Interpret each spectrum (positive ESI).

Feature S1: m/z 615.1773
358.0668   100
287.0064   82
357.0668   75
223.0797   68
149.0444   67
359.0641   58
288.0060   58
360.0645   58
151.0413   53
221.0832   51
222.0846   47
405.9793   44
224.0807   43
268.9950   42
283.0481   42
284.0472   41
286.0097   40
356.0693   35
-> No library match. Candidate ion formulas, none certain: C27H32N2NaO13+, score 0.24. Low-mass fragments fit 149.0444 C5H9O5+. RT 58.8 min.

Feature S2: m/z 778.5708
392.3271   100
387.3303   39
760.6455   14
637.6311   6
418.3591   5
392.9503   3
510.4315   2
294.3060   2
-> Likely formula C45H82NO8P ([M+H-H2O]+, ion C45H81NO7P+). Estimated probability 0.73. RT 58.8 min.

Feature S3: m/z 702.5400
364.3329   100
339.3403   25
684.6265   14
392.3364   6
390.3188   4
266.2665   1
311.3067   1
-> Likely formula C39H76NO7P ([M+H]+, ion C39H77NO7P+). A better scan would help confirm this. Estimated probability 0.92. RT 58.8 min.

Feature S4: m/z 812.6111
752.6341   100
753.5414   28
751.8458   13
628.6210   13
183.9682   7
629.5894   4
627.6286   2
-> Ion formula C46H87NO8P+; adduct and structure open. A better scan would help confirm this. RT 59.1 min.

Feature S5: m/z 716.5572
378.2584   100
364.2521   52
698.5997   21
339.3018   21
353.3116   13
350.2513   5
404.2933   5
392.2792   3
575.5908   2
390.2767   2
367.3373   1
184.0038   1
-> Ion formula C40H79NO7P+; adduct and structure open. A better scan would help confirm this. RT 59.3 min.

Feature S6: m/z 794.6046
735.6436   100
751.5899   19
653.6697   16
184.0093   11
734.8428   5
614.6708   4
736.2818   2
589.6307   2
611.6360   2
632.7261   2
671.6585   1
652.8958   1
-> Tentative composition C46H85NO7P+. RT 59.4 min.

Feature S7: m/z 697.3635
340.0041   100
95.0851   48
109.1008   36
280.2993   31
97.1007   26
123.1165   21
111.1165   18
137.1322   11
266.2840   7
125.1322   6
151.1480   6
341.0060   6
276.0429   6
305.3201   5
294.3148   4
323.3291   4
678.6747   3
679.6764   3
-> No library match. Formula: undetermined. Low-mass fragments fit 109.1008 C8H13+, 97.1007 C7H13+, 95.0851 C7H11+. RT 59.4 min.

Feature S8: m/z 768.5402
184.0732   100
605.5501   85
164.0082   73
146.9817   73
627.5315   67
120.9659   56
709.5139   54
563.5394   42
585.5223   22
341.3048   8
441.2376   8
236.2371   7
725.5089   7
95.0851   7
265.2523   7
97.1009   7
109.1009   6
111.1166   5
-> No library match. Formula: undetermined. Low-mass fragments fit 109.1009 C8H13+, 97.1009 C7H13+, 95.0851 C7H11+. RT 59.5 min.

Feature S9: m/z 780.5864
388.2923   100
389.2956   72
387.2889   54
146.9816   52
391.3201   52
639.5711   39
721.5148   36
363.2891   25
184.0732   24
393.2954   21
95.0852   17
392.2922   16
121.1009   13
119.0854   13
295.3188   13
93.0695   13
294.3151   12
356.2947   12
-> Tentative composition C45H83NO7P+. A better scan would help confirm this. Estimated probability 0.75. RT 59.6 min.

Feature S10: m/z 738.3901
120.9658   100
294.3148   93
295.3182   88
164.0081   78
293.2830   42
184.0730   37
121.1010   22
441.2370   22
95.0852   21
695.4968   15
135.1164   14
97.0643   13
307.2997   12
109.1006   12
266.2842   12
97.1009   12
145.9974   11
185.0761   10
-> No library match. Formula: undetermined. Low-mass fragments fit 135.1164 C10H15+, 121.1010 C9H13+, 95.0852 C7H11+. RT 59.6 min.

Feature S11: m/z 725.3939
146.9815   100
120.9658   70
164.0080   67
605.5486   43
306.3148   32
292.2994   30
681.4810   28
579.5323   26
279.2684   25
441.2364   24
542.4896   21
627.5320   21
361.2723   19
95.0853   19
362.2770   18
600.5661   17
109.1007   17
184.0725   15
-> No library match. Formula: undetermined. Low-mass fragments fit 109.1007 C8H13+, 95.0853 C7H11+. RT 59.7 min.

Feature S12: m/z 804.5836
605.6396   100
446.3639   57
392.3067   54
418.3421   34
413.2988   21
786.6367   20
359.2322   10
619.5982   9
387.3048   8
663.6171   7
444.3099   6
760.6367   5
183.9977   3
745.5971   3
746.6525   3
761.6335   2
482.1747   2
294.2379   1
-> Ion formula C47H83NO7P+; adduct and structure open. A better scan would help confirm this. Estimated probability 0.90. RT 59.7 min.

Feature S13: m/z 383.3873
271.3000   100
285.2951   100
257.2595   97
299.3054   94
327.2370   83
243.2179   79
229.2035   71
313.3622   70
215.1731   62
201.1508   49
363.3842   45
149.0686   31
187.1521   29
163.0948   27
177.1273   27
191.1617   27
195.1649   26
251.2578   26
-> Tentative composition C25H51O2+. Much of the strong signal is not assigned to this ion. RT 59.8 min.

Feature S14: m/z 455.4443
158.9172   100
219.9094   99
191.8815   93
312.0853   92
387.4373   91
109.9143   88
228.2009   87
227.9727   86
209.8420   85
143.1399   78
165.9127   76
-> Tentative composition C29H59O3+. A better scan would help confirm this. RT 59.8 min.

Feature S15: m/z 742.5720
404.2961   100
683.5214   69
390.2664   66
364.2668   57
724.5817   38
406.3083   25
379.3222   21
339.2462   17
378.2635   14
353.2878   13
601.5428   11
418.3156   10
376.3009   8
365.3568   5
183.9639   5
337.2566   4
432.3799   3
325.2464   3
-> Peaks explained: 378.2635 C22H36NO4+, 376.3009 C27H38N+, 183.9639 C2H3NO7P+. Tentative composition C42H81NO7P+. RT 59.9 min.

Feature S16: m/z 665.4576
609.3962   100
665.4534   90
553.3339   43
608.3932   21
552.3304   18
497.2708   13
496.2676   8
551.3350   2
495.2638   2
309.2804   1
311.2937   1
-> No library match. Candidate ion formulas, none certain: C38H65O9+, score 0.15. Losses from the precursor: C4H8 to 609.3962. RT 60.4 min.

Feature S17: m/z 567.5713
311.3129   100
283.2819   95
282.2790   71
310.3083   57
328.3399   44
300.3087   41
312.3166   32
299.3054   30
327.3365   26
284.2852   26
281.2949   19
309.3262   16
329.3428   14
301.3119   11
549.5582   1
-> Ion formula C36H73N2O2+; adduct and structure open. The selected precursor is its M+2 isotope peak. RT 60.4 min.

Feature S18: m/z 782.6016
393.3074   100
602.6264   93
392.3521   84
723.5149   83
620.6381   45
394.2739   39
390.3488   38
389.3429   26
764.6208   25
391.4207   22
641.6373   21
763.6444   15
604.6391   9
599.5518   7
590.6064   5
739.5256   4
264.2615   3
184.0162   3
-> Tentative composition C45H85NO7P+. A better scan would help confirm this. RT 60.5 min.

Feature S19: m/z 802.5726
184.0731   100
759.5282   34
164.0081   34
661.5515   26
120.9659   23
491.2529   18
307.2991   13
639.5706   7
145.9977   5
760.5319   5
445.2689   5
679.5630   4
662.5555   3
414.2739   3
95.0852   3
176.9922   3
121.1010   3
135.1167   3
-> Tentative composition C45H82NNaO7P+. Estimated probability 0.88. RT 60.5 min.

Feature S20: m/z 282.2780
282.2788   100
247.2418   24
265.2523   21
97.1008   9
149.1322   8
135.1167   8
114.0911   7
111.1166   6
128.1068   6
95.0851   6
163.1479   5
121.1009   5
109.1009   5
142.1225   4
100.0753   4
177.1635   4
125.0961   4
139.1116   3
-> Fragments: 265.2523 C18H33O+, 247.2418 C18H31+, 149.1322 C11H17+, 135.1167 C10H15+, 114.0911 C6H12NO+, 97.1008 C7H13+. A weak lead: FA 18:1 amide, C18H35NO, [M+H]+. Estimated probability 0.61. RT 60.6 min.

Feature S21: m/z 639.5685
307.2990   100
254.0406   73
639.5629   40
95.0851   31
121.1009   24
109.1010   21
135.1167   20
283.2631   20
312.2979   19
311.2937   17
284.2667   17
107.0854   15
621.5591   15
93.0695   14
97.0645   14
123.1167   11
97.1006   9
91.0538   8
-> Fragments: 307.2990 C21H39O+, 121.1009 C9H13+, 109.1010 C8H13+, 95.0851 C7H11+. Tentative composition C43H75O3+. RT 60.7 min.

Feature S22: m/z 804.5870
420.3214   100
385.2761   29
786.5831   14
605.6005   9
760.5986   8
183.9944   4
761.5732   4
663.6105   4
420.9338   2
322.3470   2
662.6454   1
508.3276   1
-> Ion formula C47H83NO7P+; adduct and structure open. Likely class: Glycerophospholipids. A better scan would help confirm this. Estimated probability 0.96. RT 60.7 min.

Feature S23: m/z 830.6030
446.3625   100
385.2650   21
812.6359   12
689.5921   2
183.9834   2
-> Tentative composition C49H85NO7P+. Estimated probability 0.71. RT 60.8 min.

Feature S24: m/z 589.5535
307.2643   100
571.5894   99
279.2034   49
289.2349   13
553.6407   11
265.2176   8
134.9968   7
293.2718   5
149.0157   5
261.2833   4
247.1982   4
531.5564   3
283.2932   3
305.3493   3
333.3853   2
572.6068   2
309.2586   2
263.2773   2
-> Ion formula C39H73O3+; adduct and structure open. A better scan would help confirm this. RT 60.8 min.

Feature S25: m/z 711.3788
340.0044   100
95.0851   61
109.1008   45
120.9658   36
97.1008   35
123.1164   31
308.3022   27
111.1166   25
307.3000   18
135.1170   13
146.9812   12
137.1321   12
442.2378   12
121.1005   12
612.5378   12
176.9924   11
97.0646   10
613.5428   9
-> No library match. Formula: undetermined. Low-mass fragments fit 109.1008 C8H13+, 97.1008 C7H13+, 95.0851 C7H11+. RT 61.0 min.

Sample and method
Organism or sample type: Homo sapiens
Instrument: LTQ Orbitrap Velos
Preparation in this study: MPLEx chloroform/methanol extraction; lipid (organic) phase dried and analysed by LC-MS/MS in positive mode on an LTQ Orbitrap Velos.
Treatment: MERS-CoV delta16 mutant infection
Method: lipidomics, positive mode
Time: 3 hours
Material: Calu-3 2B4 cells
Title: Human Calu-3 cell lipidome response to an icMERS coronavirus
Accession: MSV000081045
